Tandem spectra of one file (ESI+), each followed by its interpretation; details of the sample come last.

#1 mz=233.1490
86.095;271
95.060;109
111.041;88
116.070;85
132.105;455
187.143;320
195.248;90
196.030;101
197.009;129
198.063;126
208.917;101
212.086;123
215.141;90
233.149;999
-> Composition C10H21N2O4+; not identified further. Retention time: 36 s.

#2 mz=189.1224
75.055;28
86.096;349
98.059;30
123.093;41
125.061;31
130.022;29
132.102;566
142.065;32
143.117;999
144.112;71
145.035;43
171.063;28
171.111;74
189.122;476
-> Composition C8H17N2O3+; not identified further. A better scan would help confirm this. Retention time: 37 s.

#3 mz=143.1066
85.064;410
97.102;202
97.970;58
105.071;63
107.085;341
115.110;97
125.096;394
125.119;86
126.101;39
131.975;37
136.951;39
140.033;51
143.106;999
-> C8H15O2+; most likely C8H14O2 as [M+H]+. No structure assigned. A better scan would help confirm this. Retention time: 55 s.
Structure candidates for C8H14O2 [M+H]+, most likely first: gamma-Octanolactone, CCCCC1CCC(=O)O1, p=0.11 | 4,6-dimethyloxepan-2-one, CC1COC(=O)CC(C)C1, p=0.04 | 2,2,5,5-tetramethyloxolan-3-one, CC1(C)CC(=O)C(C)(C)O1, p=0.03 | 4-hydroxy-6-methylhept-3-en-2-one, CC(=O)C=C(O)CC(C)C, p=0.03 | none of these, p=0.79

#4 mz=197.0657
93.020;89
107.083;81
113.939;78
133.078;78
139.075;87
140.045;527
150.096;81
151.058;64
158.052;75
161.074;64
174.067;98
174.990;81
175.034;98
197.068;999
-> Composition C7H9N4O3+; not identified further. A better scan would help confirm this. Retention time: 50 s.

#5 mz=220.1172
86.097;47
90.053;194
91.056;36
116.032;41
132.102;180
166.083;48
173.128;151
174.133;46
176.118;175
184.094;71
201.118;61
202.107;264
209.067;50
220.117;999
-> Peaks explained: 202.107 C9H16NO4+, 132.102 C6H14NO2+. Composition C9H18NO5+; not identified further. Retention time: 34 s.

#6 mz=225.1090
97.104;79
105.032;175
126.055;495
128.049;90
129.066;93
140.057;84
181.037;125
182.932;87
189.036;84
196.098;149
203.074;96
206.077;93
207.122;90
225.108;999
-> Fragments with one fitting formula: 128.049 C9H6N+. Retention time: 45 s.

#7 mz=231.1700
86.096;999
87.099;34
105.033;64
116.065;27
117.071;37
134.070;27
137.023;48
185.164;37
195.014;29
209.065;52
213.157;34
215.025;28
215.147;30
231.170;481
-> Likely ValylIsoleucine, CCC(C)C(NC(=O)C(N)C(C)C)C(=O)O or a close isomer (C11H22N2O3, [M+H]+). Likely class: Carboxylic acids and derivatives. A better scan would help confirm this. Retention time: 43 s.

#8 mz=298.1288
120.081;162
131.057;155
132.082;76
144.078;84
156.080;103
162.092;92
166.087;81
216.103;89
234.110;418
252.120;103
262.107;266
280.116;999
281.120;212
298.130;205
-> Composition C14H20NO6+; not identified further. A better scan would help confirm this. Retention time: 34 s.

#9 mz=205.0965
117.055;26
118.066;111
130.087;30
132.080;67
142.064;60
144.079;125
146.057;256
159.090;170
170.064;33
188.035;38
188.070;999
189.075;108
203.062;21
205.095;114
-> [M+H]+ of C11H12N2O2, probably Tryptophan, NC(Cc1c[nH]c2ccccc12)C(=O)O. A better scan would help confirm this. Retention time: 52 s.
Structure candidates for C11H12N2O2 [M+H]+, most likely first: Tryptophan, NC(Cc1c[nH]c2ccccc12)C(=O)O, p=0.87 | none of these, p=0.13

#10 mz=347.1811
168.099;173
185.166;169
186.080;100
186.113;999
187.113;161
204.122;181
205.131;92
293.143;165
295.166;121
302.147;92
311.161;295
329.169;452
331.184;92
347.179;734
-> Ranked ion formulas (unconfirmed): C15H27N2O7+, score 0.77. The first would be C15H26N2O7 as [M+H]+. Losses from the precursor: H2O to 329.169. Retention time: 39 s.

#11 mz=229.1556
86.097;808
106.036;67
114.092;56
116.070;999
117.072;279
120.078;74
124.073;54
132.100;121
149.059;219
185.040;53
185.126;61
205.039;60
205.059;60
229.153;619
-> C11H21N2O3+; most likely C11H20N2O3 as [M+H]+. No structure assigned. A better scan would help confirm this. Retention time: 58 s.
Structure candidates for C11H20N2O3 [M+H]+, most likely first: H-Ile-Pro-OH, CCC(C)C(N)C(=O)N1CCCC1C(=O)O, p=0.17 | Leucylproline, CC(C)CC(N)C(=O)N1CCCC1C(=O)O, p=0.13 | none of these, p=0.70

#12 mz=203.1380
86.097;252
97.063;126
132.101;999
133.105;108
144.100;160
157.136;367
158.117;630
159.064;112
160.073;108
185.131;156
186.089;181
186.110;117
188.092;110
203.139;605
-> Tentative composition C9H19N2O3+. Retention time: 33 s.
Structure candidates for C9H18N2O3 [M+H]+, most likely first: Ala-Leu, CC(C)CC(NC(=O)C(C)N)C(=O)O, p=0.22 | Ala-Ile, CCC(C)C(NC(=O)C(C)N)C(=O)O, p=0.07 | none of these, p=0.71

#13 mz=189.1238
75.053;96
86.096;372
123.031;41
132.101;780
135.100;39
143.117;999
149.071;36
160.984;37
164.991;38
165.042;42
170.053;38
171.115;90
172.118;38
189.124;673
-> Composition C8H17N2O3+; not identified further. A better scan would help confirm this. Retention time: 38 s.

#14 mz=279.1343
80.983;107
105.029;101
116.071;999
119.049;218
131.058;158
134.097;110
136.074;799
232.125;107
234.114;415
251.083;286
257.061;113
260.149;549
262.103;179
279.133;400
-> Peaks explained: 134.097 C9H12N+, 119.049 C8H7O+, 116.071 C5H10NO2+, 105.029 C2H5N2O3+. Likely tyrosyl-proline, NC(Cc1ccc(O)cc1)C(=O)N1CCCC1C(=O)O or a close isomer (C14H18N2O4, [M+H]+). Retention time: 38 s.

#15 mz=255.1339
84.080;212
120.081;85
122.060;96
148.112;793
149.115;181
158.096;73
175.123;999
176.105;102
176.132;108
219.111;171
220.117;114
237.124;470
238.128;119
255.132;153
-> [M+H]+ of C12H18N2O4, probably pyrraline, NC(CCCCn1c(C=O)ccc1CO)C(=O)O. A better scan would help confirm this. Retention time: 41 s.
Structure candidates for C12H18N2O4 [M+H]+, most likely first: pyrraline, NC(CCCCn1c(C=O)ccc1CO)C(=O)O, p=0.74 | none of these, p=0.26

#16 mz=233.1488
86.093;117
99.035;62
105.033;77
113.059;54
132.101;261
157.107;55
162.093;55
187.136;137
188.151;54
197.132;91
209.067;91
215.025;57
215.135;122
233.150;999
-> Tentative composition C10H21N2O4+. Retention time: 35 s.

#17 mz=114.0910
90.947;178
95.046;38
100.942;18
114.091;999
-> Composition C6H12NO+; not identified further. A better scan would help confirm this. Retention time: 61 s.

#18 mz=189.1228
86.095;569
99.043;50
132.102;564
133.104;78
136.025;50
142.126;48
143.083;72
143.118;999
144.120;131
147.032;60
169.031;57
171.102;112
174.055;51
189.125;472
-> Likely Gly-Leu, CC(C)CC(NC(=O)CN)C(=O)O or a close isomer (C8H16N2O3, [M+H]+). A better scan would help confirm this. Retention time: 36 s.
Structure candidates for C8H16N2O3 [M+H]+, most likely first: Gly-Leu, CC(C)CC(NC(=O)CN)C(=O)O, p=0.76 | Gly-Ile, CCC(C)C(NC(=O)CN)C(=O)O, p=0.03 | none of these, p=0.21

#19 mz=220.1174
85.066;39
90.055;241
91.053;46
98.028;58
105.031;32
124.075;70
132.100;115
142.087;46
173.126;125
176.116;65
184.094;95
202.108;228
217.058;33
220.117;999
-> Assigned ions: 124.075 C7H10NO+, 91.053 C7H7+, 90.055 C3H8NO2+. C9H18NO5+; most likely C9H17NO5 as [M+H]+. No structure assigned. Retention time: 36 s.

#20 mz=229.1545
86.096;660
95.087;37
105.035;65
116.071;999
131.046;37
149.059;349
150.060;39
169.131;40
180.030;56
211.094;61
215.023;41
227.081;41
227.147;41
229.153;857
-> Fragments: 116.071 C5H10NO2+, 86.096 C5H12N+. [M+H]+ of C11H20N2O3; a weak lead is H-Ile-Pro-OH, CCC(C)C(N)C(=O)N1CCCC1C(=O)O or something close to it. Retention time: 49 s.
Structure candidates for C11H20N2O3 [M+H]+, most likely first: H-Ile-Pro-OH, CCC(C)C(N)C(=O)N1CCCC1C(=O)O, p=0.23 | Leucylproline, CC(C)CC(N)C(=O)N1CCCC1C(=O)O, p=0.12 | none of these, p=0.65

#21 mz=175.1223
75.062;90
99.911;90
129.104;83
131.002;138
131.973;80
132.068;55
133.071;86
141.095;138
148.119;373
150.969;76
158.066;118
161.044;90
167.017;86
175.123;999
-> Tentative composition C11H15N2+. Possibly formed in the source. Retention time: 42 s.

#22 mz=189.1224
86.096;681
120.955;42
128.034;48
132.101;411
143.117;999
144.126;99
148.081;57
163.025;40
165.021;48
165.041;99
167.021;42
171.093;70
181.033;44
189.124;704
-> Fragments: 143.117 C7H15N2O+, 132.101 C6H14NO2+, 86.096 C5H12N+. [M+H]+ of C8H16N2O3; a weak lead is Gly-Leu, CC(C)CC(NC(=O)CN)C(=O)O or something close to it. Likely class: Carboxylic acids and derivatives. Retention time: 35 s.
Structure candidates for C8H16N2O3 [M+H]+, most likely first: Gly-Leu, CC(C)CC(NC(=O)CN)C(=O)O, p=0.50 | Gly-Ile, CCC(C)C(NC(=O)CN)C(=O)O, p=0.11 | none of these, p=0.39

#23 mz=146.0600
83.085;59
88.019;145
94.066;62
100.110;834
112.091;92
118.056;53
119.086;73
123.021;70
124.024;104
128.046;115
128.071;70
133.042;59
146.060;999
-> Tentative composition C9H8NO+. Retention time: 43 s.

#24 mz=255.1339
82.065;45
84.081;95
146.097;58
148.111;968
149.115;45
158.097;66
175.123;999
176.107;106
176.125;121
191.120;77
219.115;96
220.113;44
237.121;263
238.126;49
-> [M+H]+ of C12H18N2O4, probably pyrraline, NC(CCCCn1c(C=O)ccc1CO)C(=O)O. A better scan would help confirm this. Retention time: 43 s.
Structure candidates for C12H18N2O4 [M+H]+, most likely first: pyrraline, NC(CCCCn1c(C=O)ccc1CO)C(=O)O, p=0.74 | none of these, p=0.26

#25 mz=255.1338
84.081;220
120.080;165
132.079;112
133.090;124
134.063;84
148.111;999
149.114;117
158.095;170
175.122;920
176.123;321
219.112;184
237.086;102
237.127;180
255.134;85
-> [M+H]+ of C12H18N2O4, probably pyrraline, NC(CCCCn1c(C=O)ccc1CO)C(=O)O. Retention time: 40 s.
Structure candidates for C12H18N2O4 [M+H]+, most likely first: pyrraline, NC(CCCCn1c(C=O)ccc1CO)C(=O)O, p=0.82 | none of these, p=0.18

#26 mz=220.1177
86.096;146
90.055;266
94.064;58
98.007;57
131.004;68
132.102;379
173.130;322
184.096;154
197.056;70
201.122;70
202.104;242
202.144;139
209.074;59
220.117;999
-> Fragment formulas: 184.096 C9H14NO3+, 132.102 C6H14NO2+, 90.055 C3H8NO2+, 86.096 C5H12N+. [M+H]+ of C9H17NO5; best candidate, uncertain: pantothenic acid, CC(C)(CO)C(O)C(=O)NCCC(=O)O. Retention time: 33 s.

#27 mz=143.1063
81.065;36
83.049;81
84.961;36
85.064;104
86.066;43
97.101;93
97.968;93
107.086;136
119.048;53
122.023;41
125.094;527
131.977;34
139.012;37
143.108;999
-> Composition C8H15O2+; not identified further. A better scan would help confirm this. Retention time: 56 s.

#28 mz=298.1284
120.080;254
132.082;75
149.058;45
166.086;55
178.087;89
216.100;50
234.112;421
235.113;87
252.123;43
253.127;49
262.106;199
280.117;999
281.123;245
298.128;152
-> Composition C14H20NO6+; not identified further. A better scan would help confirm this. Retention time: 34 s.

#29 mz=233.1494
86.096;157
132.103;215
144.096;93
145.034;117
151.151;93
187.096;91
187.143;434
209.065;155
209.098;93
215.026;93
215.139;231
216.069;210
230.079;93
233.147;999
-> C10H21N2O4+; most likely C10H20N2O4 as [M+H]+. No structure assigned. Retention time: 34 s.

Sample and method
Species: Homo sapiens
Acquired on: maXis
Material: feces
Project: Danone fermentation study
Repository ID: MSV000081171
